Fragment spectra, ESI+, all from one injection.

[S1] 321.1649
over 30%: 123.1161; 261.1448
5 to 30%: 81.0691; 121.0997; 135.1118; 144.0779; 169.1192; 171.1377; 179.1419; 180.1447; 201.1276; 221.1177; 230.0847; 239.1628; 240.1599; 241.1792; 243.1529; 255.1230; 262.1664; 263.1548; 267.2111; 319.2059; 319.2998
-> Precursor loses C2H8NO4P to 180.1447. Low-mass fragments fit 135.1118 C5H15N2O2+, 123.1161 C9H15+, 81.0691 C6H9+. Formula candidates: C13H25N2O7+ (score 0.09, explains 41%). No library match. It comes off at 202 s.

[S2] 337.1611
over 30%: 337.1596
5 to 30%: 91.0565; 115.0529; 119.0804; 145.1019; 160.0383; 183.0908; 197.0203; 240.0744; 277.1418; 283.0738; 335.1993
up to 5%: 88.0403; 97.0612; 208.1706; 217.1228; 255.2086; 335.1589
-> Tentative composition C16H26NaO6+. This scan alone may not settle the call. It comes off at 203 s.

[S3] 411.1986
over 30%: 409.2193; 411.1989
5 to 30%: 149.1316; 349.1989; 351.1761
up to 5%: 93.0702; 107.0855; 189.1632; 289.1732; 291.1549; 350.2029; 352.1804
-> C19H32NaO8+; most likely C19H32O8 as [M+Na]+. No structure assigned. It comes off at 204 s.

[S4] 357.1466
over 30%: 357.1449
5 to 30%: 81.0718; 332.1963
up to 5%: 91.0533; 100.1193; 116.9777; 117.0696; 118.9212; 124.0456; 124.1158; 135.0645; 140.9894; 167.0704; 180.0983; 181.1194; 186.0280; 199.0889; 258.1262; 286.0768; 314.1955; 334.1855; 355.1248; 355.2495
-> Low-mass fragments fit 167.0704 C9H11O3+, 117.0696 C9H9+, 91.0533 C7H7+. No formula scored well. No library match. It comes off at 205 s.

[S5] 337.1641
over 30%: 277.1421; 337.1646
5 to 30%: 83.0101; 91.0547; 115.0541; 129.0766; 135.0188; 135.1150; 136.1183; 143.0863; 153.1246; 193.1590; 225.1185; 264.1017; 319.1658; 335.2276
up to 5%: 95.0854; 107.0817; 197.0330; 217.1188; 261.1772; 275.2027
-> Tentative composition C18H25O6+. It comes off at 205 s.
Fragment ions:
- 337.1646 C18H25O6+ precursor
- 277.1421 C16H21O4+ (C2H4O2 lost)
- 193.1590 C13H21O+
- 115.0541 C9H7+
- 95.0854 C7H11+
- 91.0547 C7H7+

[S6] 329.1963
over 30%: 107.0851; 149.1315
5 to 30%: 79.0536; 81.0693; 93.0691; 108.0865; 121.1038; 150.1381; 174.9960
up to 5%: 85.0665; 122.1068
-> C17H29O6+; most likely C17H28O6 as [M+H]+. No structure assigned. Class: Carboxylic acids and derivatives. It comes off at 206 s.
Fragment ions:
- 149.1315 C11H17+
- 107.0851 C8H11+
- 93.0691 C7H9+
- 81.0693 C6H9+
- 79.0536 C6H7+

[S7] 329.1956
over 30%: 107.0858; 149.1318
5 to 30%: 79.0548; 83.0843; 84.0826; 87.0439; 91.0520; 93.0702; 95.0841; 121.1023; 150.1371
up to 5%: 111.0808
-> C17H29O6+; most likely C17H28O6 as [M+H]+. No structure assigned. This scan alone may not settle the call. It comes off at 207 s.
Fragment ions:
- 149.1318 C11H17+
- 111.0808 C7H11O+
- 107.0858 C8H11+
- 93.0702 C7H9+
- 87.0439 C4H7O2+
- 79.0548 C6H7+

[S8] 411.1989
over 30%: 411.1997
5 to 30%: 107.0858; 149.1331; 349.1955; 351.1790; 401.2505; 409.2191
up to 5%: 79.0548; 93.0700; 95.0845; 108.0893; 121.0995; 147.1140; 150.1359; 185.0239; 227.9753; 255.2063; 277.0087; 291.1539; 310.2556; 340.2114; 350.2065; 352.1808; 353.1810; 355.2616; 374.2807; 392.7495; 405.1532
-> Tentative composition C19H32NaO8+. This scan alone may not settle the call. It comes off at 207 s.
Fragment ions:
- 411.1997 C19H32NaO8+ precursor
- 351.1790 C19H27O6+ (H5NaO2 lost)
- 149.1331 C11H17+
- 107.0858 C8H11+
- 95.0845 C7H11+
- 93.0700 C7H9+
- 79.0548 C6H7+

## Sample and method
Organism or sample type: Homo sapiens
Mass spectrometer: maXis
Material: feces (swab extract)
Extract: 90% ethanol
Project: AMG 500 09202016
Accession: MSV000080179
